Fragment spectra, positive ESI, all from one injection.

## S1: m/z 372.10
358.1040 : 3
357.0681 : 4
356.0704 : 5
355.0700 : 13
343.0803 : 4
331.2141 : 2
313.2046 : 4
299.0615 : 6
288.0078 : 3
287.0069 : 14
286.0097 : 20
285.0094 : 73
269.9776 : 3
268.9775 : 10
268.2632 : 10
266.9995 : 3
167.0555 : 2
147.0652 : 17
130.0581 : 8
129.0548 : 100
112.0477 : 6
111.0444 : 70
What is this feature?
Small ions: 129.0548 C6H9O3+, 111.0444 C6H7O2+. Retention 47.9 min.

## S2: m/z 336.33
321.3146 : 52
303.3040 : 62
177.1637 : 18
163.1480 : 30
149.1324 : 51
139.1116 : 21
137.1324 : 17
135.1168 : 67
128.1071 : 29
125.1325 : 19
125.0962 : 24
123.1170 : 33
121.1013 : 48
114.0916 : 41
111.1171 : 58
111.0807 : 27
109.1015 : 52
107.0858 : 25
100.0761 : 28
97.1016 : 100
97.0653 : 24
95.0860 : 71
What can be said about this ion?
Small ions: 135.1168 C10H15+, 125.1325 C9H17+, 123.1170 C9H15+, 121.1013 C9H13+, 114.0916 C6H12NO+, 111.1171 C8H15+, 111.0807 C7H11O+, 109.1015 C8H13+, 107.0858 C8H11+, 100.0761 C5H10NO+, 97.1016 C7H13+, 97.0653 C6H9O+, 95.0860 C7H11+. Retention 47.9 min.

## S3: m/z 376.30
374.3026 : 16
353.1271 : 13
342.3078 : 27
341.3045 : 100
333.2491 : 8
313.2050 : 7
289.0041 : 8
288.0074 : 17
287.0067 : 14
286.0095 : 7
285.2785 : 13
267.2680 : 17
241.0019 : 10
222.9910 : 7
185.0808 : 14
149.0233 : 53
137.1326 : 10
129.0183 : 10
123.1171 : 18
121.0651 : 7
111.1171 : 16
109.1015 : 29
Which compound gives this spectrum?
Small ions: 137.1326 C10H17+, 123.1171 C9H15+, 121.0651 C8H9O+, 111.1171 C8H15+, 109.1015 C8H13+. Retention 48.0 min.

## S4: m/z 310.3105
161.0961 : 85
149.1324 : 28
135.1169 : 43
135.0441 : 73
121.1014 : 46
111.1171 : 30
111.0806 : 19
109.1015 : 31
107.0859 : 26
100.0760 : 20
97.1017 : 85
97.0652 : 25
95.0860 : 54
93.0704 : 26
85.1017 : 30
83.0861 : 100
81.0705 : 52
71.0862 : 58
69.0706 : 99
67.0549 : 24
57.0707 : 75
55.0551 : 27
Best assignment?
Small ions: 111.1171 C8H15+, 111.0806 C7H11O+, 109.1015 C8H13+, 107.0859 C8H11+, 100.0760 C5H10NO+, 97.1017 C7H13+, 97.0652 C6H9O+, 95.0860 C7H11+, 93.0704 C7H9+, 85.1017 C6H13+, 83.0861 C6H11+, 81.0705 C6H9+, 71.0862 C5H11+, 69.0706 C5H9+, 67.0549 C5H7+, 57.0707 C4H9+, 55.0551 C4H7+. Retention 48.1 min.

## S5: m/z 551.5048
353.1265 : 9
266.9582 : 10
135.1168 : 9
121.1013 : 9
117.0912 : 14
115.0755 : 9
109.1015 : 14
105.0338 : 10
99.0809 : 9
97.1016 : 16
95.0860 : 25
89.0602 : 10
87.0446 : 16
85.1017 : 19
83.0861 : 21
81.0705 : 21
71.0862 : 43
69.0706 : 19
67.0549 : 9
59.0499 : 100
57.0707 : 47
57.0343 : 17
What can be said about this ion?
Small ions: 135.1168 C10H15+, 121.1013 C9H13+, 117.0912 C6H13O2+, 115.0755 C6H11O2+, 109.1015 C8H13+, 99.0809 C6H11O+, 97.1016 C7H13+, 95.0860 C7H11+, 89.0602 C4H9O2+, 87.0446 C4H7O2+, 85.1017 C6H13+, 83.0861 C6H11+, 81.0705 C6H9+, 71.0862 C5H11+, 69.0706 C5H9+, 67.0549 C5H7+, 59.0499 C3H7O+, 57.0707 C4H9+, 57.0343 C3H5O+. Retention 48.0 min.

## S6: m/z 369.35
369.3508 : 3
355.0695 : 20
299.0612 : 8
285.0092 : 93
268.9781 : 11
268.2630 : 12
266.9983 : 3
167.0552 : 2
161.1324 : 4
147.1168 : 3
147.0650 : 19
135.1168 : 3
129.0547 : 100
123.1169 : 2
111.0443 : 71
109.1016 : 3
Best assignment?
Likely siloxane background ion. Retention 48.0 min.

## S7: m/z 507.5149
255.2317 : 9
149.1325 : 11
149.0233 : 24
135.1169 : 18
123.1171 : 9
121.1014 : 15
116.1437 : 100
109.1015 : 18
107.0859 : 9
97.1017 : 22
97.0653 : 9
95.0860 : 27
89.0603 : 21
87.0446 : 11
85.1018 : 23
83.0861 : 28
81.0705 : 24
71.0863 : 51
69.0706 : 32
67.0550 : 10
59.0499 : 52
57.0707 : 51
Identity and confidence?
Small ions: 149.1325 C11H17+, 135.1169 C10H15+, 123.1171 C9H15+, 121.1014 C9H13+, 116.1437 C7H18N+, 109.1015 C8H13+, 107.0859 C8H11+, 97.1017 C7H13+, 97.0653 C6H9O+, 95.0860 C7H11+, 89.0603 C4H9O2+, 87.0446 C4H7O2+, 85.1018 C6H13+, 83.0861 C6H11+, 81.0705 C6H9+, 71.0863 C5H11+, 69.0706 C5H9+, 67.0550 C5H7+, 59.0499 C3H7O+, 57.0707 C4H9+. Retention 48.0 min.

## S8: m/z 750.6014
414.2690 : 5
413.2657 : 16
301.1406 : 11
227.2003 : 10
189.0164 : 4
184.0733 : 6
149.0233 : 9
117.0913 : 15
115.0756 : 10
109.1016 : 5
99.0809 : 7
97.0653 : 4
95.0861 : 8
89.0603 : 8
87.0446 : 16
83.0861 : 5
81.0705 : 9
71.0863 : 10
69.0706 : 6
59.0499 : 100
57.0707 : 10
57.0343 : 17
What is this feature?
Small ions: 117.0913 C6H13O2+, 115.0756 C6H11O2+, 109.1016 C8H13+, 99.0809 C6H11O+, 95.0861 C7H11+, 89.0603 C4H9O2+, 87.0446 C4H7O2+, 81.0705 C6H9+, 71.0863 C5H11+, 69.0706 C5H9+, 59.0499 C3H7O+, 57.0707 C4H9+, 57.0343 C3H5O+. Retention 48.0 min.

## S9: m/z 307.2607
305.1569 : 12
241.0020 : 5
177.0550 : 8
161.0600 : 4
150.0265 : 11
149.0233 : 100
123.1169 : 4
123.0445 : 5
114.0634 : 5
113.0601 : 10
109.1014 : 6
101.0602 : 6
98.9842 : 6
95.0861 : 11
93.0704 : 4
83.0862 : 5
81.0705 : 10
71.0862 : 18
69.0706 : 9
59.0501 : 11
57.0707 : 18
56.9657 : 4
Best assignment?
Small ions: 101.0602 C5H9O2+, 95.0861 C7H11+, 83.0862 C6H11+, 81.0705 C6H9+, 71.0862 C5H11+, 69.0706 C5H9+, 57.0707 C4H9+. Retention 47.9 min.

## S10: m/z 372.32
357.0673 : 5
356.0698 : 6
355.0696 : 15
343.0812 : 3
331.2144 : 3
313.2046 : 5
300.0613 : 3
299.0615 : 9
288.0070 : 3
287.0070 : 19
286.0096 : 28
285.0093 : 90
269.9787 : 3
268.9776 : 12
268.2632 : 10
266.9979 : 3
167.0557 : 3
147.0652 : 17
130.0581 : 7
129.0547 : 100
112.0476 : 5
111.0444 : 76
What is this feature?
[M+H]+ of C22H42O4; a weak lead is Di(2-ethylhexyl) adipate, CCCCC(CC)COC(=O)CCCCC(=O)OCC(CC)CCCC or something close to it. The selected precursor is its M+1 isotope peak. Retention 48.0 min.

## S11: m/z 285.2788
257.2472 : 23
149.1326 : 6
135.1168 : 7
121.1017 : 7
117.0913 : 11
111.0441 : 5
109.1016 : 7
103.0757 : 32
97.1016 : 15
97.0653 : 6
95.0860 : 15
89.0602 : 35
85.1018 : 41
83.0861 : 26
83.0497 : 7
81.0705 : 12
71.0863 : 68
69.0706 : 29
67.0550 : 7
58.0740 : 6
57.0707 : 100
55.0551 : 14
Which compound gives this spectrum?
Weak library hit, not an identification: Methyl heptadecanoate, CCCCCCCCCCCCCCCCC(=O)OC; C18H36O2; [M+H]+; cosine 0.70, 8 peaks. Small ions: 117.0913 C6H13O2+, 103.0757 C5H11O2+, 97.1016 C7H13+, 89.0602 C4H9O2+, 85.1018 C6H13+, 83.0861 C6H11+, 83.0497 C5H7O+, 81.0705 C6H9+, 71.0863 C5H11+, 69.0706 C5H9+, 67.0550 C5H7+, 57.0707 C4H9+, 55.0551 C4H7+. Retention 47.9 min.

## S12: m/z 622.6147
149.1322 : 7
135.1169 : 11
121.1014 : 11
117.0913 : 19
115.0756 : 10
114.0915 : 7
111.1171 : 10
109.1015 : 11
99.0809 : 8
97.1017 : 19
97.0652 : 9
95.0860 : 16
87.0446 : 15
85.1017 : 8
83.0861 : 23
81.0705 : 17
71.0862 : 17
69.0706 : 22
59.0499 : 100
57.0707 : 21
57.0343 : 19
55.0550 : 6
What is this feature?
Small ions: 135.1169 C10H15+, 121.1014 C9H13+, 117.0913 C6H13O2+, 115.0756 C6H11O2+, 114.0915 C6H12NO+, 111.1171 C8H15+, 109.1015 C8H13+, 99.0809 C6H11O+, 97.1017 C7H13+, 97.0652 C6H9O+, 95.0860 C7H11+, 87.0446 C4H7O2+, 85.1017 C6H13+, 83.0861 C6H11+, 81.0705 C6H9+, 71.0862 C5H11+, 69.0706 C5H9+, 59.0499 C3H7O+, 57.0707 C4H9+, 57.0343 C3H5O+, 55.0550 C4H7+. Retention 48.0 min.

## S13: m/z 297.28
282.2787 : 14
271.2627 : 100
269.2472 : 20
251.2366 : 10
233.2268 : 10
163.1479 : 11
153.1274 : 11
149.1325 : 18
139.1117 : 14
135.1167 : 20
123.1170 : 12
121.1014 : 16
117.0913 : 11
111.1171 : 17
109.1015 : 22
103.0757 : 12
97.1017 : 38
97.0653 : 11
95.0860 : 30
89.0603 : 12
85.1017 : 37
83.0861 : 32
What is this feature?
Small ions: 123.1170 C9H15+, 117.0913 C6H13O2+, 111.1171 C8H15+, 109.1015 C8H13+, 103.0757 C5H11O2+, 97.1017 C7H13+, 97.0653 C6H9O+, 95.0860 C7H11+, 89.0603 C4H9O2+, 85.1017 C6H13+, 83.0861 C6H11+. Retention 47.9 min.

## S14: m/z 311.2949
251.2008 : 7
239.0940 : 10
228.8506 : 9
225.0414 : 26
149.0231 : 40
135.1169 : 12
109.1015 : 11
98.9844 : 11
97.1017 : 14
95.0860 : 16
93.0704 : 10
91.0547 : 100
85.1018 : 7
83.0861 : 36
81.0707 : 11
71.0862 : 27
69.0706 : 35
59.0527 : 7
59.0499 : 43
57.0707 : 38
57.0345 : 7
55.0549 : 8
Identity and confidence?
Small ions: 109.1015 C8H13+, 97.1017 C7H13+, 95.0860 C7H11+, 93.0704 C7H9+, 91.0547 C7H7+, 85.1018 C6H13+, 83.0861 C6H11+, 81.0707 C6H9+, 71.0862 C5H11+, 69.0706 C5H9+, 59.0499 C3H7O+, 57.0707 C4H9+, 55.0549 C4H7+. Retention 47.9 min.

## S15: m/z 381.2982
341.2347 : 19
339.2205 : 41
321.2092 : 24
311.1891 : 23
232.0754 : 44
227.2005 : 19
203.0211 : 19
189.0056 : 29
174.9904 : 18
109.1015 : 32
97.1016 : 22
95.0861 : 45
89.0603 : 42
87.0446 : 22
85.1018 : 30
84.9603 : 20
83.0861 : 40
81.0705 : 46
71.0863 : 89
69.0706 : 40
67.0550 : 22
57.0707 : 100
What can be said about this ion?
Small ions: 109.1015 C8H13+, 97.1016 C7H13+, 95.0861 C7H11+, 89.0603 C4H9O2+, 87.0446 C4H7O2+, 85.1018 C6H13+, 83.0861 C6H11+, 81.0705 C6H9+, 71.0863 C5H11+, 69.0706 C5H9+, 67.0550 C5H7+, 57.0707 C4H9+. Retention 47.8 min.

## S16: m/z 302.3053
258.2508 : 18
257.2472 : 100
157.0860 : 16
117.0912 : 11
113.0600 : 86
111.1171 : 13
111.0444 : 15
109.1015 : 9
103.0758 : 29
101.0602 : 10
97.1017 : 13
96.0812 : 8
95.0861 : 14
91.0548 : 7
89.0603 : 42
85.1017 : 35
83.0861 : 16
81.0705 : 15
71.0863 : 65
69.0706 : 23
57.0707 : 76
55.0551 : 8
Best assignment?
Small ions: 117.0912 C6H13O2+, 103.0758 C5H11O2+, 101.0602 C5H9O2+, 97.1017 C7H13+, 96.0812 C6H10N+, 95.0861 C7H11+, 91.0548 C7H7+, 89.0603 C4H9O2+, 85.1017 C6H13+, 83.0861 C6H11+, 81.0705 C6H9+, 71.0863 C5H11+, 69.0706 C5H9+, 57.0707 C4H9+. Retention 47.9 min.

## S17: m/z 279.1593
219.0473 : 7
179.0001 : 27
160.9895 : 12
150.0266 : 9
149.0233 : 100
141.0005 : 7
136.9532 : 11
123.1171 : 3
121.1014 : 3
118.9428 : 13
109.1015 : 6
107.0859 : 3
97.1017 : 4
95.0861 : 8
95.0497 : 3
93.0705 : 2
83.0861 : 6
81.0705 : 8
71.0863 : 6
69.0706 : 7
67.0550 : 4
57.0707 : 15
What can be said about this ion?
Small ions: 109.1015 C8H13+, 95.0861 C7H11+, 83.0861 C6H11+, 81.0705 C6H9+, 71.0863 C5H11+, 69.0706 C5H9+, 57.0707 C4H9+. Retention 47.8 min.

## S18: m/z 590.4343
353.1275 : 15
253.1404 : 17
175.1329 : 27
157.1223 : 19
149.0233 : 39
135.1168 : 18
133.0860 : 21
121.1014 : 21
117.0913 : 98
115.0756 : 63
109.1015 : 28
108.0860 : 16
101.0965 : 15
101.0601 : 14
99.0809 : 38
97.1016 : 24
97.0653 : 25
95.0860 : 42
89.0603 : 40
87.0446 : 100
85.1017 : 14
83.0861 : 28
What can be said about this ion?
Small ions: 135.1168 C10H15+, 121.1014 C9H13+, 117.0913 C6H13O2+, 115.0756 C6H11O2+, 109.1015 C8H13+, 101.0965 C6H13O+, 101.0601 C5H9O2+, 99.0809 C6H11O+, 97.1016 C7H13+, 97.0653 C6H9O+, 95.0860 C7H11+, 89.0603 C4H9O2+, 87.0446 C4H7O2+, 85.1017 C6H13+, 83.0861 C6H11+. Retention 48.1 min.

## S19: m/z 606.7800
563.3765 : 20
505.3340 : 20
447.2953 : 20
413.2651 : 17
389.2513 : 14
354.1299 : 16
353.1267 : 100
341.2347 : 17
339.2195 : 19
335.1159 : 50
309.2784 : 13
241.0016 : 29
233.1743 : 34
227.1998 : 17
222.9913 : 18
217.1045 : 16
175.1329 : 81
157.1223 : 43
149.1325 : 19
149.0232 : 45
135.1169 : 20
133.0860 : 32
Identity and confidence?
Small ions: 149.1325 C11H17+, 135.1169 C10H15+. Retention 47.9 min.

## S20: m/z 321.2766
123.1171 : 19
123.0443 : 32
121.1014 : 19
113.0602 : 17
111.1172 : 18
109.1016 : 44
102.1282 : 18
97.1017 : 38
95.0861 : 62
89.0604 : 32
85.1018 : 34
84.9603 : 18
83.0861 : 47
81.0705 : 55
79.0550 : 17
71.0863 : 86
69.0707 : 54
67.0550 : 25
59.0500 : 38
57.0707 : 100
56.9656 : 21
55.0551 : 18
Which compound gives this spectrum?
Small ions: 121.1014 C9H13+, 113.0602 C6H9O2+, 111.1172 C8H15+, 109.1016 C8H13+, 102.1282 C6H16N+, 97.1017 C7H13+, 95.0861 C7H11+, 89.0604 C4H9O2+, 85.1018 C6H13+, 83.0861 C6H11+, 81.0705 C6H9+, 79.0550 C6H7+, 71.0863 C5H11+, 69.0707 C5H9+, 67.0550 C5H7+, 59.0500 C3H7O+, 57.0707 C4H9+. Retention 47.8 min.

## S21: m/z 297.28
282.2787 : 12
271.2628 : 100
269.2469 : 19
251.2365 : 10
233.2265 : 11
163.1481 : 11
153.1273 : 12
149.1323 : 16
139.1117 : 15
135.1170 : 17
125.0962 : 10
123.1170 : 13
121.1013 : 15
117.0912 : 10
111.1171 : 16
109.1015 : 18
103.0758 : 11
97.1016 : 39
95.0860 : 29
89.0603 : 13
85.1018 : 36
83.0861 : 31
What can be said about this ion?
Small ions: 125.0962 C8H13O+, 123.1170 C9H15+, 117.0912 C6H13O2+, 111.1171 C8H15+, 109.1015 C8H13+, 103.0758 C5H11O2+, 97.1016 C7H13+, 95.0860 C7H11+, 89.0603 C4H9O2+, 85.1018 C6H13+, 83.0861 C6H11+. Retention 48.1 min.

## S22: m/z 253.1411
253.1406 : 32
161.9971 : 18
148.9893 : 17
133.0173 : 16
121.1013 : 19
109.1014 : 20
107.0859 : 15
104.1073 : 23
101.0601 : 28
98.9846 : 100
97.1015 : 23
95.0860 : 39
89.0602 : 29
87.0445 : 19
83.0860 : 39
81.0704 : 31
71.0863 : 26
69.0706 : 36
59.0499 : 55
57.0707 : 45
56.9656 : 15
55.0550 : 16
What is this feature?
Small ions: 109.1014 C8H13+, 104.1073 C5H14NO+, 101.0601 C5H9O2+, 97.1015 C7H13+, 95.0860 C7H11+, 89.0602 C4H9O2+, 87.0445 C4H7O2+, 83.0860 C6H11+, 81.0704 C6H9+, 71.0863 C5H11+, 69.0706 C5H9+, 59.0499 C3H7O+, 57.0707 C4H9+, 55.0550 C4H7+. Retention 48.1 min.

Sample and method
Organism: Theonella swinhoei
MS platform: Q Exactive
Study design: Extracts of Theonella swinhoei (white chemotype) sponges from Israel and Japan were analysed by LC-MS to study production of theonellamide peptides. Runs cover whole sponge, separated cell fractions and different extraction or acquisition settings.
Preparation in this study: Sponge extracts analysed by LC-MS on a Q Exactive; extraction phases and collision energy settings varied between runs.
Study: Theonella swinhoei (white chemotype)
Accession: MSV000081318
